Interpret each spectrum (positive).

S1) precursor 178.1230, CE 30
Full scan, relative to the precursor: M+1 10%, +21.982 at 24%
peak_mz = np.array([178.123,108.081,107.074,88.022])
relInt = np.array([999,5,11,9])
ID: C11H16NO+; most likely C11H15NO as [M+H]+. No structure assigned. Observed at 232 s.
Assigned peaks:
107.074 = C7H9N+•
108.081 = C7H10N+ (C4H6O lost)
178.123 = C11H16NO+ (precursor)

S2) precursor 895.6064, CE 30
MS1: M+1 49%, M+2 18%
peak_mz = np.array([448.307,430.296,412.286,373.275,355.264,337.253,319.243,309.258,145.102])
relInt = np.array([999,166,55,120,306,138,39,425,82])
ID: Best ion formula, uncertain: C52H83N2O10+. Likely class: Steroids and steroid derivatives. Observed at 232 s.
Assigned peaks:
145.102 = C11H13+
309.258 = C23H33+
337.253 = C24H33O+
355.264 = C24H35O2+
373.275 = C24H37O3+
412.286 = C26H38NO3+
430.296 = C26H40NO4+
448.307 = C26H42NO5+

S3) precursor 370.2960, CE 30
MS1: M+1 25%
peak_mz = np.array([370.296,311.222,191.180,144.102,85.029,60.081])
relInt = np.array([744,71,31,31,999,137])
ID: C21H40NO4+; most likely C21H40NO4 as [M]+. No structure assigned. Likely class: Fatty Acyls. Observed at 232 s.
Assigned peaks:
60.081 = C3H10N+
85.029 = C4H5O2+
311.222 = C18H31O4+ (C3H9N lost)
370.296 = C21H40NO4+ (precursor)

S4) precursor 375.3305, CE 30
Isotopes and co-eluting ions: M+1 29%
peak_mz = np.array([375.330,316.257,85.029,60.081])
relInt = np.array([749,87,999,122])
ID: Fragments with one fitting formula: 85.029 C4H5O2+, 60.081 C3H10N+. Possible markers: 85.029 (the acylcarnitine marker). No confident formula. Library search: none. Observed at 232 s.

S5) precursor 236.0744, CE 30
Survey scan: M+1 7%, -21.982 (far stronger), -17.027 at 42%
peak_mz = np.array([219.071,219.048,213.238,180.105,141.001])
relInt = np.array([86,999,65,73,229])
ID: [M+NH4]+ of C12H10O2S; probably Diphenylsulfone, O=S(=O)(c1ccccc1)c1ccccc1 or a near isomer. Observed at 233 s.
Assigned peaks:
141.001 = C6H5O2S+ (C6H9N lost)
219.048 = C12H11O2S+ (NH3 lost)
Candidates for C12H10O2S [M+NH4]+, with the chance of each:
0.39 Diphenylsulfone, O=S(=O)(c1ccccc1)c1ccccc1
0.61 something else

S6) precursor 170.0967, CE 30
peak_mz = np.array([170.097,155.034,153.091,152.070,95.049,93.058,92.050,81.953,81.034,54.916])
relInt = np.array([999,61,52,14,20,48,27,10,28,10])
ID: Composition C12H12N+; not identified further. A better scan would help confirm this. Observed at 233 s.

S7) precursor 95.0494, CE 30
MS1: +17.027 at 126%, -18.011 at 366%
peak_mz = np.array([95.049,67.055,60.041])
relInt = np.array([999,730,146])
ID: Composition C6H7O+; not identified further. A better scan would help confirm this. Observed at 233 s.
Assigned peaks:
67.055 = C5H7+ (CO lost)
95.049 = C6H7O+ (precursor)

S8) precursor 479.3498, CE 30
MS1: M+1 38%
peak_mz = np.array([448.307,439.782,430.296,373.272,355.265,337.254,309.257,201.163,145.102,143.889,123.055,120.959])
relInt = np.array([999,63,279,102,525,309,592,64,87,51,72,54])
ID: Best ion formula, uncertain: C27H47N2O5+. Observed at 233 s.
Assigned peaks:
123.055 = C6H7N2O+
145.102 = C11H13+
337.254 = C24H33O+
355.265 = C24H35O2+
430.296 = C26H40NO4+ (CH7NO lost)
448.307 = C26H42NO5+ (CH5N lost)

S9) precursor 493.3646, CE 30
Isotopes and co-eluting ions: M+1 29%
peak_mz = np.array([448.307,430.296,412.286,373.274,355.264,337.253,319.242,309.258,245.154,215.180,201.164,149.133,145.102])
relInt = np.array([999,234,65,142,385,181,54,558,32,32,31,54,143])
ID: C28H49N2O5+; most likely C28H45NO5 as [M+NH4]+. No structure assigned. Observed at 234 s.
Assigned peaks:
145.102 = C11H13+
149.133 = C11H17+
373.274 = C24H37O3+
412.286 = C26H38NO3+ (C2H11NO2 lost)
430.296 = C26H40NO4+ (C2H9NO lost)
448.307 = C26H42NO5+ (C2H7N lost)

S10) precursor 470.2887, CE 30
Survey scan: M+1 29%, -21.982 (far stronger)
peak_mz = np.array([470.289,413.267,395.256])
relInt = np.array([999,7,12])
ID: C26H41NNaO5+; most likely C26H41NO5 as [M+Na]+. No structure assigned. Likely class: Steroids and steroid derivatives. Observed at 235 s.
Assigned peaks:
395.256 = C24H36NaO3+ (C2H5NO2 lost)
413.267 = C24H38NaO4+ (C2H3NO lost)
470.289 = C26H41NNaO5+ (precursor)
Candidates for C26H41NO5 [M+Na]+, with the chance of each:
0.12 CC(CCC(=O)NCC(=O)O)C1CCC2C3CCC4CC(=O)CCC4(C)C3CC(O)C12C (in silico)
0.03 CC(CCC(=O)NCC(=O)O)C1CCC2C3C(O)CC4CC(=O)CCC4(C)C3CCC12C (in silico)
0.85 something else

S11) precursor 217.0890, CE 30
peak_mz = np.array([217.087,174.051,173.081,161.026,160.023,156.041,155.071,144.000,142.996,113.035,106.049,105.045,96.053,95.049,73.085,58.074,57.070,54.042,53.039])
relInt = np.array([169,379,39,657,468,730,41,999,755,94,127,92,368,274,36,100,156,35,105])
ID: Likely magnesium adduct ion: MgC4H16N3O4Na+. Observed at 235 s.

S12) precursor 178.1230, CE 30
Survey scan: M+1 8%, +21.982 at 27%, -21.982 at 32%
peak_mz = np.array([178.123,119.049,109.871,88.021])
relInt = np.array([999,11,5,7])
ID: Best ion formula, uncertain: C11H16NO+. Observed at 235 s.

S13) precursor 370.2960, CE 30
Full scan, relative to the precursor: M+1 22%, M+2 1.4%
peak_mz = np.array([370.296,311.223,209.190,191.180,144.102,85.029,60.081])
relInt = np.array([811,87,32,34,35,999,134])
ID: C21H40NO4+; most likely C21H40NO4 as [M]+. No structure assigned. Likely class: Fatty Acyls. Observed at 235 s.
Assigned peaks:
60.081 = C3H10N+
85.029 = C4H5O2+
311.223 = C18H31O4+ (C3H9N lost)
370.296 = C21H40NO4+ (precursor)

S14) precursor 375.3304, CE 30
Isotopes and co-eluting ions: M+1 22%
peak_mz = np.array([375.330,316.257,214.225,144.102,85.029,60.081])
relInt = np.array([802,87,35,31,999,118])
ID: Fragments with one fitting formula: 85.029 C4H5O2+, 60.081 C3H10N+. Possible markers: 85.029 (the acylcarnitine marker). No confident formula. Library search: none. Observed at 236 s.

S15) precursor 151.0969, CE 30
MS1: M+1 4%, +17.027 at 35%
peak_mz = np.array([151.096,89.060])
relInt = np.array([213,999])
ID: [M+H]+ of C6H14O4; best candidate, uncertain: Triethylene glycol, OCCOCCOCCO. Likely class: Organooxygen compounds. Observed at 236 s.
Assigned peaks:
89.060 = C4H9O2+ (C2H6O2 lost)
151.096 = C6H15O4+ (precursor)
Candidates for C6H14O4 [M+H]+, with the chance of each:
0.52 Triethylene glycol, OCCOCCOCCO
0.48 something else

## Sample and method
Sample origin: Homo sapiens
Acquired on: Thermo Q Exactive Plus Orbitrap
Time: time point 16
Method: HILIC, positive mode
Material: jejunum lumen supernatant
This injection: factor: Time point 16
Title: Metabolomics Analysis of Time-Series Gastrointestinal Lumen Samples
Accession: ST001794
